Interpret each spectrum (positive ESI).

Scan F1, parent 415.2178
70.065|45 = C4H8N+ / 72.081|23 = C4H10N+ / 84.081|17 = C5H10N+ / 86.097|98 = C5H12N+ / 89.060|46 = C4H9O2+ / 103.039|30 = C4H7O3+ / 116.071|100 = C5H10NO2+ / 133.086|24 / 143.118|20 = C7H15N2O+ / 169.061|17 = C7H9N2O3+ / 173.128|17 = C8H17N2O2+ / 187.071|45 = C7H11N2O4+ / 195.149|57 = C11H19N2O+ / 282.181|33 = C14H24N3O3+
Best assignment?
Tentative composition C18H31N4O7+. This ion alone may not settle the call. RT 2.3 min.

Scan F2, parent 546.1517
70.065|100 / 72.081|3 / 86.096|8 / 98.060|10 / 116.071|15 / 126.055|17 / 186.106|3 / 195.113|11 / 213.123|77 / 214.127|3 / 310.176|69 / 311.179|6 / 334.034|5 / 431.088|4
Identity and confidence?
Low-mass fragments fit 116.071 C5H10NO2+, 86.096 C5H12N+, 70.065 C4H8N+. RT 2.4 min.

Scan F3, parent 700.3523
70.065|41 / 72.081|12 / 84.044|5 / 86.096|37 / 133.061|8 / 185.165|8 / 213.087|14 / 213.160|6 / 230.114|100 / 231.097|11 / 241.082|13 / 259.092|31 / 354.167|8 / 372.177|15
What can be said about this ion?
Low-mass fragments fit 86.096 C5H12N+, 72.081 C4H10N+, 70.065 C4H8N+. RT 2.4 min.

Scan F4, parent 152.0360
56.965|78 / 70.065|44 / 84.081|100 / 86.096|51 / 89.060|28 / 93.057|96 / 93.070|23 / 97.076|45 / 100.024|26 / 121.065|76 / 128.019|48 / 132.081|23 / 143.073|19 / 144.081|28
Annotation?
Low-mass fragments fit 89.060 C4H9O2+, 70.065 C4H8N+. RT 2.6 min.

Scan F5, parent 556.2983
70.065|21 = C4H8N+ / 72.081|100 = C4H10N+ / 86.096|18 = C5H12N+ / 116.071|52 = C5H10NO2+ / 166.050|10 = C8H8NO3+ / 175.119|11 = C6H15N4O2+ / 215.139|9 = C10H19N2O3+ / 261.123|13 = C14H17N2O3+ / 279.134|37 = C14H19N2O4+ / 296.160|14 = C14H22N3O4+ / 307.128|25 = C15H19N2O5+ / 324.155|11 = C15H22N3O5+ / 378.203|10 = C19H28N3O5+ / 406.197|23 = C20H28N3O6+
Best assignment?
C25H42N5O9+; most likely C25H41N5O9 as [M+H]+. No structure assigned. This scan alone may not settle the call. RT 2.7 min.
Chance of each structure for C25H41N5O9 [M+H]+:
- CC(=O)NC(C(=O)NC(C(=O)NC(C(=O)N1CCCC1C(=O)N1CCCC1C(=O)O)C(C)C)C(C)O)C(C)O (in silico): 14%
- something else: 86%

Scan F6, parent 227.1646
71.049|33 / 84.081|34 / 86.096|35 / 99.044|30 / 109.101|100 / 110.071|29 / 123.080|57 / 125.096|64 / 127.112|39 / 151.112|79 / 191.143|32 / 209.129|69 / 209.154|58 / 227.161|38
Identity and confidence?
Losses from the precursor: H2O to 209.154, 2 H2O to 191.143. Low-mass fragments fit 109.101 C8H13+, 71.049 C4H7O+. RT 3.0 min.

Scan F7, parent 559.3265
70.065|100 = C4H8N+ / 84.081|70 = C5H10N+ / 86.096|61 = C5H12N+ / 87.044|69 = C4H7O2+ / 89.060|44 / 103.123|28 = C5H15N2+ / 129.102|31 = C6H13N2O+ / 133.086|22 / 175.086|20 = C10H11N2O+ / 226.155|19 = C11H20N3O2+ / 272.139|25 = C15H18N3O2+ / 300.134|26 = C16H18N3O3+ / 316.166|48 = C17H22N3O3+ / 559.324|18 = C28H43N6O6+ (precursor)
Best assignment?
Tentative composition C28H43N6O6+. RT 3.1 min.

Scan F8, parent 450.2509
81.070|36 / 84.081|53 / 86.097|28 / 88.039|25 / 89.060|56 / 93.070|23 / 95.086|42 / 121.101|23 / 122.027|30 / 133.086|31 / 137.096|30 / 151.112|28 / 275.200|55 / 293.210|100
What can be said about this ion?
Low-mass fragments fit 95.086 C7H11+, 93.070 C7H9+, 89.060 C4H9O2+, 88.039 C3H6NO2+, 86.097 C5H12N+, 84.081 C5H10N+, 81.070 C6H9+. Ranked ion formulas (unconfirmed): C24H36NO7+ 0.46; C21H40NO7S+ 0.19. RT 3.6 min.

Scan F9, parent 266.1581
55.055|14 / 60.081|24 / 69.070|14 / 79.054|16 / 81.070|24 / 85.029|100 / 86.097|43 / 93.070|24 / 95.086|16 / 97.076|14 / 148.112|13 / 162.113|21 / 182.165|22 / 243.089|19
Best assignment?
Low-mass fragments fit 162.113 C7H16NO3+, 148.112 C10H14N+, 97.076 C5H9N2+, 95.086 C7H11+, 93.070 C7H9+, 86.097 C5H12N+, 81.070 C6H9+, 79.054 C6H7+, 69.070 C5H9+, 60.081 C3H10N+, 55.055 C4H7+. Ranked ion formulas (unconfirmed): C11H24NO6+ 0.24. RT 3.7 min.

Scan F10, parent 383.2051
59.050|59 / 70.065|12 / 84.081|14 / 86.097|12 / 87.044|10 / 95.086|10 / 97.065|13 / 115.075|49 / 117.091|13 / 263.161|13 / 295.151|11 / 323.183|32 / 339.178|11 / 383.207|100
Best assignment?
Low-mass fragments fit 117.091 C6H13O2+, 95.086 C7H11+, 87.044 C4H7O2+, 86.097 C5H12N+, 84.081 C5H10N+, 70.065 C4H8N+, 59.050 C3H7O+. RT 3.9 min.

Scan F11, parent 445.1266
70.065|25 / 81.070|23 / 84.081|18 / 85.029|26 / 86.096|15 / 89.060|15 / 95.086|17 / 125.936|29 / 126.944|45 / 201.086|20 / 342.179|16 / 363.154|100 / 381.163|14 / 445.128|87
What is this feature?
Low-mass fragments fit 95.086 C7H11+, 89.060 C4H9O2+, 86.096 C5H12N+, 85.029 C4H5O2+, 84.081 C5H10N+, 81.070 C6H9+, 70.065 C4H8N+. RT 4.4 min.

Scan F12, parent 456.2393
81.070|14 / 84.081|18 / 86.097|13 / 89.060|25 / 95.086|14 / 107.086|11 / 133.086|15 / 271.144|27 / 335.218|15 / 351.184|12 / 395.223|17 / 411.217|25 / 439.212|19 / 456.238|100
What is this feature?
Losses from the precursor: NH3 to 439.212, CH3NO to 411.217. Low-mass fragments fit 107.086 C8H11+, 95.086 C7H11+, 89.060 C4H9O2+, 86.097 C5H12N+, 84.081 C5H10N+, 81.070 C6H9+. RT 4.4 min.

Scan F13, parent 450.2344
81.070|30 = C6H9+ / 93.070|42 = C7H9+ / 95.085|59 = C7H11+ / 105.070|31 = C8H9+ / 107.086|36 = C8H11+ / 119.086|40 = C9H11+ / 133.101|88 / 137.046|100 / 147.117|44 = C11H15+ / 159.117|24 = C12H15+ / 175.112|71 = C12H15O+ / 193.122|68 = C12H17O2+ / 313.164|28 = C16H25O6+ / 355.263|90
What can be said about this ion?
Ion formula C20H36NO10+; adduct and structure open. This scan alone may not settle the call. RT 4.6 min.

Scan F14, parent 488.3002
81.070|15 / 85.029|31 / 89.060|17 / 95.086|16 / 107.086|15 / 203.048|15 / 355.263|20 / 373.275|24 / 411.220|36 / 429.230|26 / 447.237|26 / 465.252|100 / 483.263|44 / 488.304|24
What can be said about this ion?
Tentative composition C26H43NNaO6+. This scan alone may not settle the call. Much of the strong signal is not assigned to this ion. RT 4.6 min.

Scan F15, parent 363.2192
81.070|21 = C6H9+ / 93.070|13 = C7H9+ / 95.086|12 = C7H11+ / 105.070|12 = C8H9+ / 107.086|19 = C8H11+ / 109.101|14 = C8H13+ / 115.058|100 / 121.101|9 / 133.101|12 / 147.117|10 = C11H15+ / 165.127|30 = C11H17O+ / 225.149|42 = C13H21O3+ / 226.152|10 / 327.199|44
What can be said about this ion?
Tentative composition C21H31O5+. RT 4.6 min.

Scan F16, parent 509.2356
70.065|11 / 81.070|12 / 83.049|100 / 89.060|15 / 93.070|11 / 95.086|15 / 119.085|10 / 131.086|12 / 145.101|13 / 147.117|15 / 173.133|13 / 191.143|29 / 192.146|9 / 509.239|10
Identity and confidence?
Low-mass fragments fit 173.133 C13H17+, 147.117 C11H15+, 145.101 C11H13+, 131.086 C10H11+, 119.085 C9H11+, 95.086 C7H11+, 93.070 C7H9+, 89.060 C4H9O2+, 83.049 C5H7O+, 81.070 C6H9+, 70.065 C4H8N+. RT 4.7 min.

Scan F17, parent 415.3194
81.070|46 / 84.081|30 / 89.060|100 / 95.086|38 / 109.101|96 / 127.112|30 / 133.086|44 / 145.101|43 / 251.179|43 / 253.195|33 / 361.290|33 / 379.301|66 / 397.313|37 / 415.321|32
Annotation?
Losses from the precursor: 3 H2O to 361.290. Low-mass fragments fit 145.101 C11H13+, 109.101 C8H13+, 95.086 C7H11+, 89.060 C4H9O2+, 84.081 C5H10N+, 81.070 C6H9+. RT 4.8 min.

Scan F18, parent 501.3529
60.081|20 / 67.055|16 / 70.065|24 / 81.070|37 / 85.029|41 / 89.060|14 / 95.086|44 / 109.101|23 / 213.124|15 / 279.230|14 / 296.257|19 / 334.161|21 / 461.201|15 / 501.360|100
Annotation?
Low-mass fragments fit 109.101 C8H13+, 95.086 C7H11+, 89.060 C4H9O2+, 85.029 C4H5O2+, 81.070 C6H9+, 70.065 C4H8N+, 67.055 C5H7+, 60.081 C3H10N+. Ranked ion formulas (unconfirmed): C26H49N2O7+ 0.18. RT 4.9 min.

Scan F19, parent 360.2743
67.055|37 = C5H7+ / 70.065|32 = C4H8N+ / 81.070|68 = C6H9+ / 85.028|100 = C4H5O2+ / 93.070|43 = C7H9+ / 95.085|75 = C7H11+ / 105.070|30 = C8H9+ / 107.085|42 = C8H11+ / 109.101|35 = C8H13+ / 121.101|54 / 135.117|34 = C10H15+ / 161.132|41 = C12H17+ / 207.054|70 / 360.274|41 = C19H38NO5+ (precursor)
What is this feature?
Tentatively the lipid CAR 12:0;O (C19H37NO5, [M+H]+). This scan alone may not settle the call. RT 5.0 min.

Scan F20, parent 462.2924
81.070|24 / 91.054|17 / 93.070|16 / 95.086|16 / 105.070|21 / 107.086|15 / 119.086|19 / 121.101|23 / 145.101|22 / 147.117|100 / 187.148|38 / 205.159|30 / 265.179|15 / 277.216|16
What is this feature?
Low-mass fragments fit 147.117 C11H15+, 145.101 C11H13+, 119.086 C9H11+, 107.086 C8H11+, 105.070 C8H9+, 95.086 C7H11+, 93.070 C7H9+, 91.054 C7H7+, 81.070 C6H9+. RT 5.3 min.

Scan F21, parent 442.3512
69.070|23 = C5H9+ / 81.070|38 = C6H9+ / 85.029|49 = C4H5O2+ / 93.070|26 = C7H9+ / 95.086|43 = C7H11+ / 109.101|30 = C8H13+ / 121.101|24 / 151.075|24 = C9H11O2+ / 165.091|100 = C10H13O2+ / 191.107|64 = C12H15O2+ / 205.123|28 = C13H17O2+ / 371.257|27 / 389.270|25 / 442.352|34 = C25H48NO5+ (precursor)
Which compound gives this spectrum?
Ion formula C25H48NO5+; adduct and structure open. Class: Fatty Acyls. This scan alone may not settle the call. RT 5.6 min.

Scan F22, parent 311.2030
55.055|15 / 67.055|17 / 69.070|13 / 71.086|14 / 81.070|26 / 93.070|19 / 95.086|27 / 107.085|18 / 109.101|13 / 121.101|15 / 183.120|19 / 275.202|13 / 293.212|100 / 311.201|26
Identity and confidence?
Low-mass fragments fit 109.101 C8H13+, 107.085 C8H11+, 95.086 C7H11+, 93.070 C7H9+, 81.070 C6H9+, 71.086 C5H11+, 69.070 C5H9+, 67.055 C5H7+, 55.055 C4H7+. RT 5.8 min.

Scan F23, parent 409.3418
81.070|20 = C6H9+ / 84.081|100 = C5H10N+ / 93.070|15 = C7H9+ / 95.049|21 = C6H7O+ / 95.085|17 = C7H11+ / 107.086|11 = C8H11+ / 130.086|14 = C6H12NO2+ / 149.133|28 = C11H17+ / 189.164|12 = C14H21+ / 207.174|47 = C14H23O+ / 289.177|36 / 349.199|86 / 350.202|13 / 409.338|20 = C24H45N2O3+ (precursor)
Annotation?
Tentatively the lipid FA 18:2 amide of lysine (C24H44N2O3, [M+H]+). RT 6.1 min.

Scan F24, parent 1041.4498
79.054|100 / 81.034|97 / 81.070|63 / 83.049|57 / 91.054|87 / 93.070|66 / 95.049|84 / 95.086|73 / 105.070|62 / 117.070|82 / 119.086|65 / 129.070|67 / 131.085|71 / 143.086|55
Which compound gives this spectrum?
Low-mass fragments fit 143.086 C11H11+, 131.085 C10H11+, 129.070 C10H9+, 119.086 C9H11+, 117.070 C9H9+, 105.070 C8H9+, 95.086 C7H11+, 93.070 C7H9+, 91.054 C7H7+, 83.049 C5H7O+, 81.070 C6H9+, 79.054 C6H7+. RT 6.1 min.

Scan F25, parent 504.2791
81.070|46 = C6H9+ / 89.060|58 = C4H9O2+ / 93.070|39 = C7H9+ / 95.085|50 = C7H11+ / 105.070|40 = C8H9+ / 107.085|48 = C8H11+ / 119.085|66 = C9H11+ / 133.101|50 / 161.132|50 = C12H17+ / 175.148|100 = C13H19+ / 185.132|40 = C14H17+ / 203.143|73 = C14H19O+ / 434.196|42 / 473.287|54
Which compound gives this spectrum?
Tentative composition C24H42NO10+. This ion alone may not settle the call. RT 6.1 min.

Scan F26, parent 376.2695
67.055|27 = C5H7+ / 81.070|48 = C6H9+ / 83.086|17 = C6H11+ / 95.085|74 = C7H11+ / 97.101|23 = C7H13+ / 109.101|92 = C8H13+ / 123.117|66 = C9H15+ / 137.132|11 = C10H17+ / 179.179|57 = C13H23+ / 239.200|22 = C15H27O2+ / 299.221|8 = C17H31O4+ / 335.189|100 / 336.192|9 / 353.200|85
Best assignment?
C19H38NO6+; most likely C19H34O6 as [M+NH4]+. No structure assigned. RT 6.6 min.
Chance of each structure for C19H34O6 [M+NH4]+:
- (8,10-diacetyloxy-5,7,9-trimethyldecyl) acetate, CC(=O)OCCCCC(C)CC(C)C(OC(C)=O)C(C)COC(C)=O: 8%
- 2,2-bis(acetyloxymethyl)undecyl acetate, CCCCCCCCCC(COC(C)=O)(COC(C)=O)COC(C)=O: 6%
- CCCCCCCCCCC(OC(C)=O)C(COC(C)=O)OC(C)=O (in silico): 3%
- something else: 83%

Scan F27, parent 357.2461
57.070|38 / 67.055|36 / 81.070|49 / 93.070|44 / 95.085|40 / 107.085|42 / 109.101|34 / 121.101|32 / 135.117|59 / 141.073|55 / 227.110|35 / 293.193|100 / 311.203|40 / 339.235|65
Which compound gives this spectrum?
Losses from the precursor: H2O to 339.235, C2H6O to 311.203. Low-mass fragments fit 135.117 C10H15+, 109.101 C8H13+, 107.085 C8H11+, 95.085 C7H11+, 93.070 C7H9+, 81.070 C6H9+, 67.055 C5H7+, 57.070 C4H9+. Ranked ion formulas (unconfirmed): C20H37O3S+ 0.47. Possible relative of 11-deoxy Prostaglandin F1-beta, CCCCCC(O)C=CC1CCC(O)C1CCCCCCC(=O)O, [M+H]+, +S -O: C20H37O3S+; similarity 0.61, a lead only. RT 6.9 min.

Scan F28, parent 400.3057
57.070|13 = C4H9+ / 71.086|7 = C5H11+ / 81.070|6 = C6H9+ / 84.081|16 = C5H10N+ / 85.052|9 / 95.085|11 = C7H11+ / 109.101|6 = C8H13+ / 112.076|100 = C6H10NO+ / 114.091|5 = C6H12NO+ / 156.102|20 = C8H14NO2+ / 218.139|72 = C10H20NO4+ / 227.201|96 = C14H27O2+ / 228.204|6 / 400.307|60 = C22H42NO5+ (precursor)
What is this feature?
Tentative composition C22H42NO5+. RT 7.2 min.

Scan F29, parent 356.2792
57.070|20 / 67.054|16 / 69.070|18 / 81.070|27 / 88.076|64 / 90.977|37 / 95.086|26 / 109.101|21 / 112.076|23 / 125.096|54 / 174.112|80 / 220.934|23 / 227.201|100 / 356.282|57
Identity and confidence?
Ranked ion formulas (unconfirmed): C20H38NO4+ 0.72. Assuming C20H38NO4+: fragment formulas: 227.201 C14H27O2+, 174.112 C8H16NO3+, 125.096 C8H13O+, 109.101 C8H13+, 95.086 C7H11+, 81.070 C6H9+, 69.070 C5H9+, 67.054 C5H7+, 57.070 C4H9+. RT 7.3 min.

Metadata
Organism: Homo sapiens
Mass spectrometer: Q Exactive
Study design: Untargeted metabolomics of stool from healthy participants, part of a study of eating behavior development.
Clinical group: healthy
Extract: ethanol-water (9:1)
Method: C18 RP-UHPLC, Q Exactive, positive mode
Material: stool
Data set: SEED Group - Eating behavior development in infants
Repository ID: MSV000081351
